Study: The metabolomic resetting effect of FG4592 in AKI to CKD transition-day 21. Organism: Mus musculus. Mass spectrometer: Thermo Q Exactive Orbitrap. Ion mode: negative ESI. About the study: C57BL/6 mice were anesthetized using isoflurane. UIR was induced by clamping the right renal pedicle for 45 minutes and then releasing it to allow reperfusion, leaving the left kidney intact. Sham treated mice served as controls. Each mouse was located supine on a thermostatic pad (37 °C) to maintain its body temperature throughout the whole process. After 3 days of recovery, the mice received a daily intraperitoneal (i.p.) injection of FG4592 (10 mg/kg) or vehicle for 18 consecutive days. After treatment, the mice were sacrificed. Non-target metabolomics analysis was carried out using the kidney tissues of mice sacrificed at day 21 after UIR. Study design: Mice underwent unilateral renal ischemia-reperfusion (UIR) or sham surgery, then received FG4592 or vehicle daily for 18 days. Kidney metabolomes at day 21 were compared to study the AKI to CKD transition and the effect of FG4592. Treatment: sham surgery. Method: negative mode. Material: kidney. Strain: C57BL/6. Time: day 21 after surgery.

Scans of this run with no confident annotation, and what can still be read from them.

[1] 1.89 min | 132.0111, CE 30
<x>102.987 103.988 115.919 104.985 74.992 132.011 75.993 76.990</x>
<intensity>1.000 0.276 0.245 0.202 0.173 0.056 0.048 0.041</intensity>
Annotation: Tentative composition C4H6NO2S-. This scan alone may not settle the call.

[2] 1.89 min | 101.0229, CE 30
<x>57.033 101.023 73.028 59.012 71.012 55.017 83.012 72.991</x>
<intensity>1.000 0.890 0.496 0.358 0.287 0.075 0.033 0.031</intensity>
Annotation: Losses from the precursor: CO to 73.028, CH2O to 71.012, C2H2O to 59.012, CO2 to 57.033. Low-mass fragments fit 73.028 C3H5O2-, 71.012 C3H3O2-, 59.012 C2H3O2-, 57.033 C3H5O-, 55.017 C3H3O-. No confident formula. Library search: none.

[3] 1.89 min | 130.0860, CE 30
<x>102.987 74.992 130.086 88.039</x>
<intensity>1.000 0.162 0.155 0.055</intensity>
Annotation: Ion C6H12NO2-, likely [M-H]- of C6H13NO2; structure open. Much of the strong signal is not assigned to this ion.

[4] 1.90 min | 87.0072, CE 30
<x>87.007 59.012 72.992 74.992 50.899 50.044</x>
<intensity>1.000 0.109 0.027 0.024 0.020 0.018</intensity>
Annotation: Losses from the precursor: CO to 59.012. Low-mass fragments fit 72.992 C2HO3-, 59.012 C2H3O2-. No confident formula. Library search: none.

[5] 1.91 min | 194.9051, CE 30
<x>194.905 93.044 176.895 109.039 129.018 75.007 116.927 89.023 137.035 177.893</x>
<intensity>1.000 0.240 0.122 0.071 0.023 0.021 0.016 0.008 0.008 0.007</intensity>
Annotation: Losses from the precursor: H2O to 176.895. No confident formula. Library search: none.

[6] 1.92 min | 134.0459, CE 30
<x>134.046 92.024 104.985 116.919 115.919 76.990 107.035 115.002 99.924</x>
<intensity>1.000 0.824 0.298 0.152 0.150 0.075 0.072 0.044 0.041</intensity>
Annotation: Tentative composition C4H8NO4-. This ion alone may not settle the call. Much of the strong signal is not assigned to this ion.

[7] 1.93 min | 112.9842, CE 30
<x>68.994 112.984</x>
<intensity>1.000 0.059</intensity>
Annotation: [M-H]- of C2HF3O2, probably Trifluoroacetic acid, O=C(O)C(F)(F)F.
Ranked candidates for C2HF3O2 [M-H]-: Trifluoroacetic acid, O=C(O)C(F)(F)F 0.82; something else 0.18
Peak formulas, by exact mass: m/z 68.994 CF3- (CO2 lost); m/z 112.984 precursor

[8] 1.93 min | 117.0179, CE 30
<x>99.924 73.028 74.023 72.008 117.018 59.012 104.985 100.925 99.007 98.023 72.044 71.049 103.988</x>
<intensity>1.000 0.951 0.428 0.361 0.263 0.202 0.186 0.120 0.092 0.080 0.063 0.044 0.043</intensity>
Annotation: The ion is C4H5O4-. This scan alone may not settle the call. The spectrum may be mixed.

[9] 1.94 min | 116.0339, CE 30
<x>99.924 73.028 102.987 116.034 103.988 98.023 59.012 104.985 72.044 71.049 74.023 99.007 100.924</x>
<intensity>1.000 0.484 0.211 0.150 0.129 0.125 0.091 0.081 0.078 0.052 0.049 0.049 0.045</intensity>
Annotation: Ion C4H6NO3-, likely [M-H]- of C4H7NO3; structure open. The spectrum may be mixed.

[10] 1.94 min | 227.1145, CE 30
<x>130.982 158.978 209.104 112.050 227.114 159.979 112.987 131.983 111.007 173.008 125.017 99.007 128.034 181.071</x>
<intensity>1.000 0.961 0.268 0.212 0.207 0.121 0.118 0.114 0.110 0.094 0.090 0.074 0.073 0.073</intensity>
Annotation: No confident formula. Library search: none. The spectrum may be mixed.

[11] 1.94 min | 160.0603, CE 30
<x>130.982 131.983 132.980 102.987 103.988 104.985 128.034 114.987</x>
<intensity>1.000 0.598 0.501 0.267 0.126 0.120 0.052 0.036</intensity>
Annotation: The ion is C6H10NO4-. This scan alone may not settle the call. Much of the strong signal is not assigned to this ion. The spectrum may be mixed.

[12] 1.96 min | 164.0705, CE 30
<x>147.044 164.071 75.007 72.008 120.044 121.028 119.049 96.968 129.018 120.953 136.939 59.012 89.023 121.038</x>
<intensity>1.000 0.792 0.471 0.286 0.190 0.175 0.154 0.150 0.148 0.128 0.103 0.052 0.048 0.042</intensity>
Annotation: Likely Phenylalanine, NC(Cc1ccccc1)C(=O)O or a close isomer (C9H11NO2, [M-H]-).
Ranked candidates for C9H11NO2 [M-H]-: Phenylalanine, NC(Cc1ccccc1)C(=O)O 0.47; something else 0.53
Peak formulas, by exact mass: m/z 59.012 C2H3O2-; m/z 72.008 C2H2NO2- (C7H8 lost); m/z 119.049 C8H7O- (CH3NO lost); m/z 120.044 C7H6NO- (C2H4O lost); m/z 121.028 C7H5O2- (C2H5N lost); m/z 147.044 C9H7O2- (NH3 lost); m/z 164.071 precursor

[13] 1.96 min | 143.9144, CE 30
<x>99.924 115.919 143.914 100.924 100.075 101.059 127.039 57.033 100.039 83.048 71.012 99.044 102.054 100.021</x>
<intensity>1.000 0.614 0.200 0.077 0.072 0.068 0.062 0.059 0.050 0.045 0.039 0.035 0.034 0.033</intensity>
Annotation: Losses from the precursor: CO to 115.919, CO2 to 99.924. No confident formula. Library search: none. The spectrum may be mixed.

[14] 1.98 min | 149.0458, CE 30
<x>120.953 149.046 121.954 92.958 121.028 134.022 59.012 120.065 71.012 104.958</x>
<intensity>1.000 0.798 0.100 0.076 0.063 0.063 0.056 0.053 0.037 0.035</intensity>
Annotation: Tentative composition C6H5N4O-. This scan alone may not settle the call. Much of the strong signal is not assigned to this ion. The spectrum may be mixed.

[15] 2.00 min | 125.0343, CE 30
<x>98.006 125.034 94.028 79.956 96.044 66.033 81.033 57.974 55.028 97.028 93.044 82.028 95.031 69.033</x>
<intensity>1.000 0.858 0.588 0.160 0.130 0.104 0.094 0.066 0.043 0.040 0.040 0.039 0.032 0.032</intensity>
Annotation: Tentative composition C5H5N2O2-. The spectrum may be mixed.

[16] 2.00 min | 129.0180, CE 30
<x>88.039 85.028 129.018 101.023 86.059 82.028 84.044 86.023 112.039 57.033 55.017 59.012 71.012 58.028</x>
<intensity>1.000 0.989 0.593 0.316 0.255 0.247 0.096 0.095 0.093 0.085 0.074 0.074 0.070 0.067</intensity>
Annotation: The ion is C5H5O4-. This scan alone may not settle the call. The spectrum may be mixed.

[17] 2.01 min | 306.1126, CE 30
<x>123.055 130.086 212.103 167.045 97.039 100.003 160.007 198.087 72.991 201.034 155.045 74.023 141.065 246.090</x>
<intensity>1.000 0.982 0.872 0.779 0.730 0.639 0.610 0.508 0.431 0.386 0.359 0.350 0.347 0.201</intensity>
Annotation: Losses from the precursor: C2H4O2 to 246.090. Low-mass fragments fit 100.003 C3H2NO3-, 74.023 C2H4NO2-, 72.991 C2HO3-. Formula candidates: C11H20N3O5S-, score 0.25. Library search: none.

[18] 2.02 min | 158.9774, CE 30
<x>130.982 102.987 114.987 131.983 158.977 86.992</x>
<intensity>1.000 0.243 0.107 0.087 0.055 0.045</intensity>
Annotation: Reads as magnesium adduct ion (MgC3H3O6-).

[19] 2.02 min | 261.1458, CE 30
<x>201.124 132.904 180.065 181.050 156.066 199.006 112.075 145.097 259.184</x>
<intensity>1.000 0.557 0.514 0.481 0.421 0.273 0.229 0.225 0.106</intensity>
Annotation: Tentative composition C11H21N2O5-. This ion alone may not settle the call.
Peak formulas, by exact mass: m/z 112.075 C6H10NO-; m/z 145.097 C6H13N2O2-; m/z 156.066 C7H10NO3-; m/z 180.065 C9H10NO3- (C2H11NO2 lost); m/z 201.124 C9H17N2O3- (C2H4O2 lost)

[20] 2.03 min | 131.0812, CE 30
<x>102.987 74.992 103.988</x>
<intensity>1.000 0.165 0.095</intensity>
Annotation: The ion is C5H11N2O2-. This scan alone may not settle the call. Much of the strong signal is not assigned to this ion. The spectrum may be mixed.

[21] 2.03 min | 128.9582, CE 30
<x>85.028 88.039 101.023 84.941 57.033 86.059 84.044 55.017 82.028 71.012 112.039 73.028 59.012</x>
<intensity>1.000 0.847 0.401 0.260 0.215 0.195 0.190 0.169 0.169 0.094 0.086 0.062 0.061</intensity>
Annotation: No confident formula. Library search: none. The spectrum may be mixed.

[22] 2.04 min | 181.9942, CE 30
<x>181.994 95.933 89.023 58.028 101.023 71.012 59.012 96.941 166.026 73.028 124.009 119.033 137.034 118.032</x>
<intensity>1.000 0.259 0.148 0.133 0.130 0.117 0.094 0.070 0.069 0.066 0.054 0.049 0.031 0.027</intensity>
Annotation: Tentatively O=S(O)(=S)N1CCOCC1 (C4H9NO3S2, [M-H]-).
Ranked candidates for C4H9NO3S2 [M-H]-: O=S(O)(=S)N1CCOCC1 0.53; something else 0.47
Peak formulas, by exact mass: m/z 58.028 C2H4NO-; m/z 59.012 C2H3O2-; m/z 71.012 C3H3O2-; m/z 73.028 C3H5O2-; m/z 89.023 C3H5O3- (CH3NS2 lost); m/z 96.941 HO2S2- (C4H7NO lost); m/z 101.023 C4H5O3- (H3NS2 lost); m/z 118.032 C4H8NOS- (O2S lost); m/z 181.994 precursor

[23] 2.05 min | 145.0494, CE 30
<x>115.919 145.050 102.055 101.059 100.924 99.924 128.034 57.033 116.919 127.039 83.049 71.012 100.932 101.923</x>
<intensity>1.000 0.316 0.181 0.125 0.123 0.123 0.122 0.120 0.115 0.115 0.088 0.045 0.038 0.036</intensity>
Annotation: Tentative composition C6H9O4-. The spectrum may be mixed.

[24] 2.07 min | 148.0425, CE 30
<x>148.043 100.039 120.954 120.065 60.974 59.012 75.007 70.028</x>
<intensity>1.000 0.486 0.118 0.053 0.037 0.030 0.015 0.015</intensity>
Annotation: Ion C5H10NO2S-, likely [M-H]- of C5H11NO2S; structure open.
Peak formulas, by exact mass: m/z 59.012 C2H3O2- (C3H7NS lost); m/z 60.974 CHOS- (C4H9NO lost); m/z 100.039 C4H6NO2- (CH4S lost); m/z 148.043 precursor

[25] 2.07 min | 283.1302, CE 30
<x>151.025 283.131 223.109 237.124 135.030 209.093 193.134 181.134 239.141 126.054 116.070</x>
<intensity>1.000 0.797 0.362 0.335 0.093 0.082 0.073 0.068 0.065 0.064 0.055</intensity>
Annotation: Losses from the precursor: CH2O2 to 237.124, C2H4O2 to 223.109. Low-mass fragments fit 116.070 C5H10NO2-. No confident formula. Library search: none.

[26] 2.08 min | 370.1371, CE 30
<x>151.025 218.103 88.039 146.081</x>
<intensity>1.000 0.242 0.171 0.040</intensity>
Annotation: Low-mass fragments fit 88.039 C3H6NO2-. No confident formula. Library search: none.

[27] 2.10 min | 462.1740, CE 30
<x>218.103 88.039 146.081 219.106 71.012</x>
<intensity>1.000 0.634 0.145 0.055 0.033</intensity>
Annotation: Low-mass fragments fit 146.081 C6H12NO3-, 88.039 C3H6NO2-. No confident formula. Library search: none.

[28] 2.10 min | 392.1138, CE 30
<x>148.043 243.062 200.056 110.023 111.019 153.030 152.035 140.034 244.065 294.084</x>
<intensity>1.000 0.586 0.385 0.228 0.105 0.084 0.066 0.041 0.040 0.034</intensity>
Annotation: The ion is C13H21F3NO9-. This ion alone may not settle the call.
Peak formulas, by exact mass: m/z 110.023 C5H4NO2-; m/z 243.062 C12H10F3O2-

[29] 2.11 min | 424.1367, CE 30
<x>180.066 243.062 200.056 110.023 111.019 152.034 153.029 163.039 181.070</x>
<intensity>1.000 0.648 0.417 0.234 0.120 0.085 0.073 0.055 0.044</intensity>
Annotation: Formula candidates: C15H26N3O9S-, score 0.11. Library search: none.
